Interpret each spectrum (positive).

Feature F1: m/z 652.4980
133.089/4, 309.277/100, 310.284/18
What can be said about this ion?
Tentatively CCCCCCCCC=CCCCCCCCC(=O)OCCOCCOCCOCCOCCOCCOCCOCCO or a related isomer (C34H66O10, [M+NH4]+). Likely class: Fatty Acyls. (p = 0.58). Retention 465 s.
Structure candidates for C34H66O10 [M+NH4]+, most likely first: CCCCCCCCC=CCCCCCCCC(=O)OCCOCCOCCOCCOCCOCCOCCOCCO: 58% | something else: 42%
Peaks: 309.277 C20H37O2+

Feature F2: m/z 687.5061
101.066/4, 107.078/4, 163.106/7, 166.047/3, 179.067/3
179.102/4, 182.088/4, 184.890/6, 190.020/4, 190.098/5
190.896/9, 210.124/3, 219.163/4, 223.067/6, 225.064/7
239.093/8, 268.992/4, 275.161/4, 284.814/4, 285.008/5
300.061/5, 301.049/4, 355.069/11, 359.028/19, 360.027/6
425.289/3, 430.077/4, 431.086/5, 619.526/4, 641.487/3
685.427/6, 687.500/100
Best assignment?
Best ion formula, uncertain: C36H72NaO10+. This scan alone may not settle the call. Retention 520 s.

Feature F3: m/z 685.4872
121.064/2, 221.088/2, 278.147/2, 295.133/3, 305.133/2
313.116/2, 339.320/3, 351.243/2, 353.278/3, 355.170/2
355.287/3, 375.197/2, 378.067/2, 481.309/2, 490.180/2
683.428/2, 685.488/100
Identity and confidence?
Best ion formula, uncertain: C36H70NaO10+. This ion alone may not settle the call. Retention 494 s.

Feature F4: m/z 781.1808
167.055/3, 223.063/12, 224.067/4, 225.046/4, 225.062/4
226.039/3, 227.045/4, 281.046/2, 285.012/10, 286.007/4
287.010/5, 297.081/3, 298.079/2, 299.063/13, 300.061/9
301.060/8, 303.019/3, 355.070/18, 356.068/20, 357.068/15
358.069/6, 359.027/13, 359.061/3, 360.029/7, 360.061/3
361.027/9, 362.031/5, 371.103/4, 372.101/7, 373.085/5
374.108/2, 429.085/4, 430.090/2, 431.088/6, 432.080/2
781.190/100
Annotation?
Likely siloxane background ion. This scan alone may not settle the call. (p = 0.93). Retention 541 s.

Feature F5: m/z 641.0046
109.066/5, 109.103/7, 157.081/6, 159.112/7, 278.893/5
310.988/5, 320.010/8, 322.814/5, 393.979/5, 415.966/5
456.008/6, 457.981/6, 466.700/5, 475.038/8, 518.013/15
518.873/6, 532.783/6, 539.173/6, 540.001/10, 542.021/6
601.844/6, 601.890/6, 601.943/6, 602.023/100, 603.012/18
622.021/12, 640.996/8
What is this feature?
Low-mass fragments fit 109.103 C8H13+, 109.066 C7H9O+. Retention 266 s.

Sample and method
Acquired on: maXis
Study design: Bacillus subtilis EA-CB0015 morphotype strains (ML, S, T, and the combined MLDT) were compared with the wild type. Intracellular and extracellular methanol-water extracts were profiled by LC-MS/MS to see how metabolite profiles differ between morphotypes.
Run type: blank
Study: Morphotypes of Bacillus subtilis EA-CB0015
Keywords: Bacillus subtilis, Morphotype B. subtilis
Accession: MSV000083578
